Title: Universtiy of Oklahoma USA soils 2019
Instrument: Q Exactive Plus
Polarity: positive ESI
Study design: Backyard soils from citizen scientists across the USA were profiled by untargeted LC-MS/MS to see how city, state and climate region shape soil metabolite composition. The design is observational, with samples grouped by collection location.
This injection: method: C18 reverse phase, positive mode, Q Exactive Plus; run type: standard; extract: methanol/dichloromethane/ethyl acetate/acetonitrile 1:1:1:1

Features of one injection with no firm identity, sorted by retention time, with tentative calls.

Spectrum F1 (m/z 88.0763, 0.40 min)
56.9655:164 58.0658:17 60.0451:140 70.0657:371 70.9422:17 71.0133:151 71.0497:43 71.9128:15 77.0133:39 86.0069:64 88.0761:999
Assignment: Neutral losses: NH3 to 71.0497, H2O to 70.0657, C2H4 to 60.0451. Fragments with one fitting formula: 71.0497 C4H7O+, 70.0657 C4H8N+, 60.0451 C2H6NO+. Often a marker: 70.0657 (proline immonium); isomers are possible. Formula: undetermined. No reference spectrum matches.

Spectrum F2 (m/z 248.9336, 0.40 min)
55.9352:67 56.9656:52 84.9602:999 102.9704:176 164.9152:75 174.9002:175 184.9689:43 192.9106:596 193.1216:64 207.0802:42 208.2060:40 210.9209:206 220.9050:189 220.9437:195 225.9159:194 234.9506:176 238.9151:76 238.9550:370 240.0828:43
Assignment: Likely inorganic or metal-containing ion. Estimated probability 0.80.

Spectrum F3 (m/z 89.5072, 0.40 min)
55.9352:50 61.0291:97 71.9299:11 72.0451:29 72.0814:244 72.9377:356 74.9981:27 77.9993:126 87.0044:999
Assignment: Formula: undetermined. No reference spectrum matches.

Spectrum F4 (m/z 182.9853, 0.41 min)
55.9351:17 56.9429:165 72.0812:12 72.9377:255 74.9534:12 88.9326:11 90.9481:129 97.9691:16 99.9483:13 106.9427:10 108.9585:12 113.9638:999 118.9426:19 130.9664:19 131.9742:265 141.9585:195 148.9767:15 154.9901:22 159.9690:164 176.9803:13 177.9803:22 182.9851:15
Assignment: Likely inorganic or metal-containing ion. Estimated probability 0.80.

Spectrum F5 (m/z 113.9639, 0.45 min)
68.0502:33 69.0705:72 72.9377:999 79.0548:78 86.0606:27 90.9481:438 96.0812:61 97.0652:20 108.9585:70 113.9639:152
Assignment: Reads as iron adduct ion (FeC2H4NO+). Estimated probability 0.97.

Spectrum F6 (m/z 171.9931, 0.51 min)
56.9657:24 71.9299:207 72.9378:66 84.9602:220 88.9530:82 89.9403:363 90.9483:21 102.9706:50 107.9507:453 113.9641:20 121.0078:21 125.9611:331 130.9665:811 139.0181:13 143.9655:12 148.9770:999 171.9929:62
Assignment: Likely inorganic or metal-containing ion. Estimated probability 0.80.

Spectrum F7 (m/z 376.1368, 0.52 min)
71.9772:22 105.0464:25 112.0758:619[C6H10NO+] 134.0576:279[C6H9NNaO+] 152.1070:50[C9H14NO+] 198.1125:27[C10H16NO3+] 220.0947:30[C10H15NNaO3+] 306.8831:41 312.0834:253 317.8478:184 319.8597:36 330.0941:605[C15H17NNaO6+] 334.8742:35 335.8554:179 347.8578:189 352.8740:38 357.8371:25 358.1256:343[C17H21NNaO6+] 365.8670:40 370.8816:57 376.1359:999[C17H23NNaO7+ (precursor)]
Assignment: Best ion formula, uncertain: C17H23NNaO7+. Another ion of the same compound would help confirm this. Estimated probability 0.81.

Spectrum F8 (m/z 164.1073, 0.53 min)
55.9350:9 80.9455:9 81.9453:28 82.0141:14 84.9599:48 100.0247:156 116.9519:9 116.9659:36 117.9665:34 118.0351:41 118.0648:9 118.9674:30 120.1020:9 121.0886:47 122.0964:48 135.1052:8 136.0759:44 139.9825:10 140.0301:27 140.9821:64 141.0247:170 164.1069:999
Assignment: Neutral losses: C2H4 to 136.0759, C2H2O to 122.0964. Fragments with one fitting formula: 136.0759 C8H10NO+, 122.0964 C8H12N+, 118.0648 C8H8N+. Often a marker: 136.0759 (tyrosine immonium); isomers are possible. Formula: undetermined. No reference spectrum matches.

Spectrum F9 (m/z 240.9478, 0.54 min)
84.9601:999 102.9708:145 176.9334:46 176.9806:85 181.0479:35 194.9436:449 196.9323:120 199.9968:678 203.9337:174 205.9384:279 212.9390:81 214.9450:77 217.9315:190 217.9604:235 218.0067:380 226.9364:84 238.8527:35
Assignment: Likely inorganic or metal-containing ion. Estimated probability 0.80.

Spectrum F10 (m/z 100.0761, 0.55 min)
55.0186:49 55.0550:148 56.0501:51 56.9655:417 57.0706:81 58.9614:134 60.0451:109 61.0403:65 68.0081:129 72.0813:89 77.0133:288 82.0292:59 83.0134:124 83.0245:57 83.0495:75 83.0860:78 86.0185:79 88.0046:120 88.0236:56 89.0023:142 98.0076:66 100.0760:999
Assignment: Best ion formula, uncertain: C5H10NO+. This scan alone may not settle the call.

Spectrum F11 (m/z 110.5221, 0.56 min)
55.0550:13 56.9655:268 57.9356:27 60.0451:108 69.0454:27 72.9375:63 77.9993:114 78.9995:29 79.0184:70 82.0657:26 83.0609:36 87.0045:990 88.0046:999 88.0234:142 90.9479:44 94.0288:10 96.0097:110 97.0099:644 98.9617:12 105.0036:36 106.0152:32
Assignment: Formula: undetermined. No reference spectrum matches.

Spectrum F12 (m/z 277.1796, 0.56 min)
56.9656:29 57.0706:349[C4H9+] 84.9601:184 102.9710:26 179.1066:225[C11H15O2+] 197.8904:28 212.9463:95 215.9037:29 222.9162:23 230.9308:26 230.9560:114 234.9514:92 235.1689:835[C15H23O2+] 235.9502:257 248.9398:101 253.8822:41 253.9144:150 253.9625:31 258.9654:43 259.1135:33 271.9228:43 277.1793:999[C17H25O3+ (precursor)]
Assignment: Best ion formula, uncertain: C17H25O3+. This scan alone may not settle the call. Estimated probability 0.83.

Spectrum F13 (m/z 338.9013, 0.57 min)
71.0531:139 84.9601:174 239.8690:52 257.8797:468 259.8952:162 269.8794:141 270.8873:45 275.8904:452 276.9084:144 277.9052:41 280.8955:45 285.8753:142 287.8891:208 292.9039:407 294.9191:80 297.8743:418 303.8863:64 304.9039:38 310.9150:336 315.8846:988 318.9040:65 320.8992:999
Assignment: Likely inorganic or metal-containing ion. Estimated probability 0.80.

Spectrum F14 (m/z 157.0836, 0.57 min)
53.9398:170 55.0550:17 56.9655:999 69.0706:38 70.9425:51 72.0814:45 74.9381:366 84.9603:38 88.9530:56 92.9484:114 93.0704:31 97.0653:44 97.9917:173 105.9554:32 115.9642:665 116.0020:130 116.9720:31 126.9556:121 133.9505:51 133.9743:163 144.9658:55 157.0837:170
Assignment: The ion is C6H14NaO3+. Another ion of the same compound would help confirm this. Much of the strong signal is not assigned to this ion.

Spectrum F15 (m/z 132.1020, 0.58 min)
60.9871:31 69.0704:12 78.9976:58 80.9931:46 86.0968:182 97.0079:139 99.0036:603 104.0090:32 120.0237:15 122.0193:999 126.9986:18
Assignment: The ion is C6H14NO2+. Much of the strong signal is not assigned to this ion.
